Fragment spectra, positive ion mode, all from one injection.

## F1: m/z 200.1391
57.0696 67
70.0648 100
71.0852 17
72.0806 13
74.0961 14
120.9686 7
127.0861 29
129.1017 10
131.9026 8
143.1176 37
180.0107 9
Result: Ion C9H18N3O2+, likely [M+H]+ of C9H17N3O2; structure open. The spectrum may be mixed. RT = 8.0 min Energy setting: 35.
Peaks:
  57.0696 C4H9+ (C5H9N3O2 lost)
  70.0648 C4H8N+ (C5H10N2O2 lost)
  71.0852 C5H11+ (C4H7N3O2 lost)
  72.0806 C4H10N+ (C5H8N2O2 lost)
  74.0961 C4H12N+ (C5H6N2O2 lost)
  127.0861 C6H11N2O+ (C3H7NO lost)
  129.1017 C6H13N2O+ (C3H5NO lost)
  143.1176 C7H15N2O+ (C2H3NO lost)
Candidates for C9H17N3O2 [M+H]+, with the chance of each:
  1-(2-aminoacetyl)-N,N-dimethylpyrrolidine-2-carboxamide, CN(C)C(=O)C1CCCN1C(=O)CN: 0.08
  1-(2-aminoacetyl)-N-ethylpyrrolidine-2-carboxamide, CCNC(=O)C1CCCN1C(=O)CN (in silico): 0.08
  not listed: 0.84

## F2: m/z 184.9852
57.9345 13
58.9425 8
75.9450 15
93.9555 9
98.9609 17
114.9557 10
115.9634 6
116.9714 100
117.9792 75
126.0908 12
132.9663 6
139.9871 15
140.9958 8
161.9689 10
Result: Reads as inorganic or metal-containing ion. RT = 8.1 min Energy setting: 35.

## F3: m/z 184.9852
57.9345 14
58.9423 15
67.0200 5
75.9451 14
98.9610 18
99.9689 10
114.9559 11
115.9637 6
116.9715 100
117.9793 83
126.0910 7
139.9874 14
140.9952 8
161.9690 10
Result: Reads as inorganic or metal-containing ion. RT = 8.2 min Energy setting: 35.

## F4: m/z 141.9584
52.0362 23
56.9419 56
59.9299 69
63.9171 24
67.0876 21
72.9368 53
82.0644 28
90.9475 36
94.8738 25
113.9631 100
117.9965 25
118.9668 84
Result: Reads as inorganic or metal-containing ion. RT = 8.1 min Energy setting: 35.

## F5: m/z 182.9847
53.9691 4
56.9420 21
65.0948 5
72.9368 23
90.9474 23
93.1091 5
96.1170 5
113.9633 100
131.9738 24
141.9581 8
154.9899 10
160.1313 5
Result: Reads as inorganic or metal-containing ion. RT = 8.1 min Energy setting: 35.

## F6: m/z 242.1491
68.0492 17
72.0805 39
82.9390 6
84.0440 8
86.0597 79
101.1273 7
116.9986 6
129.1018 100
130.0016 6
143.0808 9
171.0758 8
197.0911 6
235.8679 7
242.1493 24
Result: [M+H]+ of C11H19N3O3; probably O=C(NCC(=O)N1CCCC1)C1CC(O)CN1 or a near isomer. The spectrum may be mixed. RT = 8.2 min Energy setting: 35.
Peaks:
  68.0492 C4H6N+ (C7H14N2O3 lost)
  72.0805 C4H10N+ (C7H10N2O3 lost)
  84.0440 C4H6NO+ (C7H14N2O2 lost)
  86.0597 C4H8NO+ (C7H12N2O2 lost)
  129.1018 C6H13N2O+ (C5H7NO2 lost)
  143.0808 C6H11N2O2+ (C5H9NO lost)
  171.0758 C7H11N2O3+ (C4H9N lost)
  197.0911 C9H13N2O3+ (C2H7N lost)
  242.1493 precursor
Candidates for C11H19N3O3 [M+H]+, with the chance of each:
  O=C(NCC(=O)N1CCCC1)C1CC(O)CN1: 0.76
  not listed: 0.24

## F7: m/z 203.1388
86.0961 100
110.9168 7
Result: Ion C9H19N2O3+, likely [M+H]+ of C9H18N2O3; structure open. Likely class: Carboxylic acids and derivatives. A better scan would help confirm this. RT = 8.0 min Energy setting: 35.
Peaks:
  86.0961 C5H12N+ (C4H7NO3 lost)
Candidates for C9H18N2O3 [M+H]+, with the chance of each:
  Ala-Ile, CCC(C)C(NC(=O)C(C)N)C(=O)O: 0.22
  Ala-Leu, CC(C)CC(NC(=O)C(C)N)C(=O)O: 0.04
  not listed: 0.74

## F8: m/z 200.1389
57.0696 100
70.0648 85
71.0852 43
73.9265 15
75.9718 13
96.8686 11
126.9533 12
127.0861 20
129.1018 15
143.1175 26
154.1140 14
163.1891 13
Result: Ion C9H18N3O2+, likely [M+H]+ of C9H17N3O2; structure open. The spectrum may be mixed. RT = 8.1 min Energy setting: 35.
Peaks:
  57.0696 C4H9+ (C5H9N3O2 lost)
  70.0648 C4H8N+ (C5H10N2O2 lost)
  71.0852 C5H11+ (C4H7N3O2 lost)
  127.0861 C6H11N2O+ (C3H7NO lost)
  129.1018 C6H13N2O+ (C3H5NO lost)
  143.1175 C7H15N2O+ (C2H3NO lost)
Candidates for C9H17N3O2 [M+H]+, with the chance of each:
  1-(2-aminoacetyl)-N,N-dimethylpyrrolidine-2-carboxamide, CN(C)C(=O)C1CCCN1C(=O)CN: 0.08
  1-(2-aminoacetyl)-N-ethylpyrrolidine-2-carboxamide, CCNC(=O)C1CCCN1C(=O)CN (in silico): 0.08
  not listed: 0.84

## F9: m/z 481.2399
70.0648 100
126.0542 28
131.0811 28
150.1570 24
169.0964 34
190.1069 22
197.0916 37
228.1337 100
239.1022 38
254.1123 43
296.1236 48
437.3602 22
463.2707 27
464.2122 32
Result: Ion C21H33N6O7+, likely [M+H]+ of C21H32N6O7; structure open. A better scan would help confirm this. RT = 8.2 min Energy setting: 35.
Peaks:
  70.0648 C4H8N+
  126.0542 C6H8NO2+
  131.0811 C5H11N2O2+
  169.0964 C8H13N2O2+
  190.1069 C8H16NO4+
  197.0916 C9H13N2O3+
  228.1337 C10H18N3O3+
  254.1123 C11H16N3O4+
  296.1236 C13H18N3O5+ (C8H15N3O2 lost)
  464.2122 C21H30N5O7+ (NH3 lost)
Candidates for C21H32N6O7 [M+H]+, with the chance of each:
  CC(NC(=O)C1CCCN1C(=O)CNC(=O)C1CC(O)CN1C(=O)C1CCCN1C=O)C(N)=O (in silico): 0.18
  not listed: 0.82

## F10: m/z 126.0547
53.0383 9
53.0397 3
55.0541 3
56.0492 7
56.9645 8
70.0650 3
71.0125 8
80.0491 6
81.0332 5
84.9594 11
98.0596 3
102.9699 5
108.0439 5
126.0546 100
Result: Ion C6H8NO2+, likely [M+H]+ of C6H7NO2; structure open. RT = 8.0 min Energy setting: 35.
Peaks:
  53.0383 C4H5+ (C2H3NO2 lost)
  55.0541 C4H7+ (C2HNO2 lost)
  56.0492 C3H6N+ (C3H2O2 lost)
  70.0650 C4H8N+ (C2O2 lost)
  71.0125 C3H3O2+ (C3H5N lost)
  80.0491 C5H6N+ (CH2O2 lost)
  81.0332 C5H5O+ (CH3NO lost)
  98.0596 C5H8NO+ (CO lost)
  108.0439 C6H6NO+ (H2O lost)
  126.0546 precursor
Candidates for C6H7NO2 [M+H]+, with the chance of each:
  7-methyl-4H-1,4-oxazepin-5-one, CC1=CC(=O)NC=CO1: 0.09
  2-methyl-4H-1,4-oxazepin-5-one, CC1=CNC(=O)C=CO1: 0.06
  Cc1occc(=O)c1N (in silico): 0.04
  2-methyl-1,4-oxazepin-6-ol, CC1=CN=CC(O)=CO1: 0.03
  Cc1c(N)occc1=O (in silico): 0.03
  not listed: 0.75

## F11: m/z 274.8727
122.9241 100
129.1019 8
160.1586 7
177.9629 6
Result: Reads as inorganic or metal-containing ion. RT = 8.1 min Energy setting: 35.

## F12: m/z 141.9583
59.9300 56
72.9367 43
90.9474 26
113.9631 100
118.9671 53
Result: Reads as inorganic or metal-containing ion. RT = 8.1 min Energy setting: 35.

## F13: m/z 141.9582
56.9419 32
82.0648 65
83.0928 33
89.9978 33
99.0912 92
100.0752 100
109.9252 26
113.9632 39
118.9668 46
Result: Reads as inorganic or metal-containing ion. A better scan would help confirm this. The spectrum may be mixed. RT = 8.0 min Energy setting: 35.

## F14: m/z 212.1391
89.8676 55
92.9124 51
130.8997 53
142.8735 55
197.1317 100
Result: Ion formula probably C10H18N3O2+. Much of the strong signal is not assigned to this ion. The spectrum may be mixed. RT = 8.0 min Energy setting: 35.

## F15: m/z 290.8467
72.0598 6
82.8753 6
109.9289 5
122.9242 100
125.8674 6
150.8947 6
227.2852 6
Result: Reads as inorganic or metal-containing ion. RT = 8.2 min Energy setting: 35.

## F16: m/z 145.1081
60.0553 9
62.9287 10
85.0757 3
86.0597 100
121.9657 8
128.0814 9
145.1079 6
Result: Likely 4-guanidinobutanamide, NC(=O)CCCN=C(N)N (C5H12N4O, [M+H]+). RT = 8.1 min Energy setting: 35.
Peaks:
  86.0597 C4H8NO+ (CH5N3 lost)
  128.0814 C5H10N3O+ (NH3 lost)
  145.1079 precursor
Candidates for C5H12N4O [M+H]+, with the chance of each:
  4-guanidinobutanamide, NC(=O)CCCN=C(N)N: 0.81
  not listed: 0.19

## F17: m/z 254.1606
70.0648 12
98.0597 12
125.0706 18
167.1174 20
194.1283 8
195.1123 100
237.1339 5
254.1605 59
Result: Tentatively Verpacamide A, NC(N)=NCCCC1NC(=O)C2CCCN2C1=O or a related isomer (C11H19N5O2, [M+H]+). Likely class: Carboxylic acids and derivatives. RT = 8.1 min Energy setting: 35.
Peaks:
  70.0648 C4H8N+ (C7H12N4O2 lost)
  98.0597 C5H8NO+ (C6H12N4O lost)
  125.0706 C6H9N2O+ (C5H11N3O lost)
  167.1174 C9H15N2O+ (C2H5N3O lost)
  194.1283 C10H16N3O+ (CH4N2O lost)
  195.1123 C10H15N2O2+ (CH5N3 lost)
  237.1339 C11H17N4O2+ (NH3 lost)
  254.1605 precursor
Candidates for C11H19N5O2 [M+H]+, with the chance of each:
  Verpacamide A, NC(N)=NCCCC1NC(=O)C2CCCN2C1=O: 0.60
  not listed: 0.40

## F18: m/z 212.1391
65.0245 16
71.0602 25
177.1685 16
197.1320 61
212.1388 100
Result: Ion formula C10H18N3O2+; adduct and structure open. A better scan would help confirm this. RT = 8.0 min Energy setting: 35.

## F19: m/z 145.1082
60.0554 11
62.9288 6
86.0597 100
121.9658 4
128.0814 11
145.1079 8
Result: Likely 4-guanidinobutanamide, NC(=O)CCCN=C(N)N (C5H12N4O, [M+H]+). RT = 8.2 min Energy setting: 35.
Peaks:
  86.0597 C4H8NO+ (CH5N3 lost)
  128.0814 C5H10N3O+ (NH3 lost)
  145.1079 precursor
Candidates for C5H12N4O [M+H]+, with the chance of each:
  4-guanidinobutanamide, NC(=O)CCCN=C(N)N: 0.82
  not listed: 0.18

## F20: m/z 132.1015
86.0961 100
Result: Tentatively Isoleucine, CCC(C)C(N)C(=O)O or a related isomer (C6H13NO2, [M+H]+). Likely class: Carboxylic acids and derivatives. RT = 8.1 min Energy setting: 35.
Peaks:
  86.0961 C5H12N+ (CH2O2 lost)
Candidates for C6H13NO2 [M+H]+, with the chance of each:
  Isoleucine, CCC(C)C(N)C(=O)O: 0.53
  Leucine, CC(C)CC(N)C(=O)O: 0.09
  Norleucine, CCCCC(N)C(=O)O: 0.03
  not listed: 0.35

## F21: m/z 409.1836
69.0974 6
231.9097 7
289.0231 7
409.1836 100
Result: Ion formula C17H30KN4O5+; adduct and structure open. This ion alone may not settle the call. RT = 8.2 min Energy setting: 35.

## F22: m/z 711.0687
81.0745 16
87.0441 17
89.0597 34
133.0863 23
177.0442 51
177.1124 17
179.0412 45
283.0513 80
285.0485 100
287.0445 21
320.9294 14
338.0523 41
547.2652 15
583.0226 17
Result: Formula: undetermined. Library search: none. RT = 8.0 min Energy setting: 35.

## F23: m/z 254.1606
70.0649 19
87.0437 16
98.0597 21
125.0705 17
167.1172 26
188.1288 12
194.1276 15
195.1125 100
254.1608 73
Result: Tentatively Verpacamide A, NC(N)=NCCCC1NC(=O)C2CCCN2C1=O or a related isomer (C11H19N5O2, [M+H]+). Likely class: Carboxylic acids and derivatives. RT = 8.2 min Energy setting: 35.
Peaks:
  70.0649 C4H8N+ (C7H12N4O2 lost)
  87.0437 C4H7O2+ (C7H13N5 lost)
  98.0597 C5H8NO+ (C6H12N4O lost)
  125.0705 C6H9N2O+ (C5H11N3O lost)
  167.1172 C9H15N2O+ (C2H5N3O lost)
  194.1276 C10H16N3O+ (CH4N2O lost)
  195.1125 C10H15N2O2+ (CH5N3 lost)
  254.1608 precursor
Candidates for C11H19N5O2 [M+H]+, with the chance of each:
  Verpacamide A, NC(N)=NCCCC1NC(=O)C2CCCN2C1=O: 0.65
  not listed: 0.35

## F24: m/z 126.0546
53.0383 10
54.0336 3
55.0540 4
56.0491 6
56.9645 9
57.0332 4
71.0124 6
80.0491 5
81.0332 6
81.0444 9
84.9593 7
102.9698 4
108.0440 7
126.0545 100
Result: Ion C6H8NO2+, likely [M+H]+ of C6H7NO2; structure open. RT = 8.2 min Energy setting: 35.
Peaks:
  53.0383 C4H5+ (C2H3NO2 lost)
  54.0336 C3H4N+ (C3H4O2 lost)
  55.0540 C4H7+ (C2HNO2 lost)
  56.0491 C3H6N+ (C3H2O2 lost)
  57.0332 C3H5O+ (C3H3NO lost)
  71.0124 C3H3O2+ (C3H5N lost)
  80.0491 C5H6N+ (CH2O2 lost)
  81.0332 C5H5O+ (CH3NO lost)
  108.0440 C6H6NO+ (H2O lost)
  126.0545 precursor
Candidates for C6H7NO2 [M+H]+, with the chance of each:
  7-methyl-4H-1,4-oxazepin-5-one, CC1=CC(=O)NC=CO1: 0.09
  2-methyl-4H-1,4-oxazepin-5-one, CC1=CNC(=O)C=CO1: 0.06
  Cc1occc(=O)c1N (in silico): 0.04
  2-methyl-1,4-oxazepin-6-ol, CC1=CN=CC(O)=CO1: 0.03
  Cc1c(N)occc1=O (in silico): 0.03
  not listed: 0.75

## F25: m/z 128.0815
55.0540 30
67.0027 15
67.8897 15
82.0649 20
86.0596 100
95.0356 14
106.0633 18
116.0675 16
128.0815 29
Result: Ion C5H10N3O+, likely [M+H]+ of C5H9N3O; structure open. RT = 8.2 min Energy setting: 35.
Peaks:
  55.0540 C4H7+ (CH3N3O lost)
  86.0596 C4H8NO+ (CH2N2 lost)
  95.0356 C5H5NO+•
  128.0815 precursor

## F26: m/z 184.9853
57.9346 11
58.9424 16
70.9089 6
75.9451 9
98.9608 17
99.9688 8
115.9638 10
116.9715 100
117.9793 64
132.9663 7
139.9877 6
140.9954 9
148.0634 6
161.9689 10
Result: Reads as inorganic or metal-containing ion. RT = 8.0 min Energy setting: 35.

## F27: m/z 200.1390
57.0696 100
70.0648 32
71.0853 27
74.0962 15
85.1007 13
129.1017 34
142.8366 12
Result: Ion formula probably C9H18N3O2+. The spectrum may be mixed. RT = 8.0 min Energy setting: 35.
Peaks:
  57.0696 C4H9+ (C5H9N3O2 lost)
  70.0648 C4H8N+ (C5H10N2O2 lost)
  71.0853 C5H11+ (C4H7N3O2 lost)
  74.0962 C4H12N+ (C5H6N2O2 lost)
  85.1007 C6H13+ (C3H5N3O2 lost)
  129.1017 C6H13N2O+ (C3H5NO lost)

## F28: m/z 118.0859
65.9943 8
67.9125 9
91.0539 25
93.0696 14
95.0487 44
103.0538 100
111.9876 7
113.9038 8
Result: Ion formula C5H12NO2+; adduct and structure open. Much of the strong signal is not assigned to this ion. RT = 8.1 min Energy setting: 35.

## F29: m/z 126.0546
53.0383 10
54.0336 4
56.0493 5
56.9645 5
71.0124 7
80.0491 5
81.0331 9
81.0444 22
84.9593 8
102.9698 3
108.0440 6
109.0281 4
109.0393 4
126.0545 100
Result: Ion C6H8NO2+, likely [M+H]+ of C6H7NO2; structure open. RT = 8.1 min Energy setting: 35.
Peaks:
  53.0383 C4H5+ (C2H3NO2 lost)
  54.0336 C3H4N+ (C3H4O2 lost)
  56.0493 C3H6N+ (C3H2O2 lost)
  71.0124 C3H3O2+ (C3H5N lost)
  80.0491 C5H6N+ (CH2O2 lost)
  81.0331 C5H5O+ (CH3NO lost)
  108.0440 C6H6NO+ (H2O lost)
  109.0281 C6H5O2+ (NH3 lost)
  126.0545 precursor
Candidates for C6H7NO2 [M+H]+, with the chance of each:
  2-methyl-4H-1,4-oxazepin-5-one, CC1=CNC(=O)C=CO1: 0.08
  Cc1c[nH]c(=O)cc1O: 0.07
  2H-oxazocin-6-ol, Oc1ccc[nH]occ1: 0.04
  4-hydroxy-2-methyl-3H-pyridin-6-one, CC1=NC(=O)C=C(O)C1: 0.04
  not listed: 0.77

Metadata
Sample origin: Homo sapiens
Acquired on: Obitrap ID-X Tribrid
Study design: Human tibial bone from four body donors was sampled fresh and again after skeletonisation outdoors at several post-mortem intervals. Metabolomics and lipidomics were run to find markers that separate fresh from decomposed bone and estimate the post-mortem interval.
Decomposition stage: Skeletonised
Time: 790 days post-mortem
Method: HILIC, positive ESI, metabolomics
Material: tibial bone
Clinical group: deceased body donor
Project: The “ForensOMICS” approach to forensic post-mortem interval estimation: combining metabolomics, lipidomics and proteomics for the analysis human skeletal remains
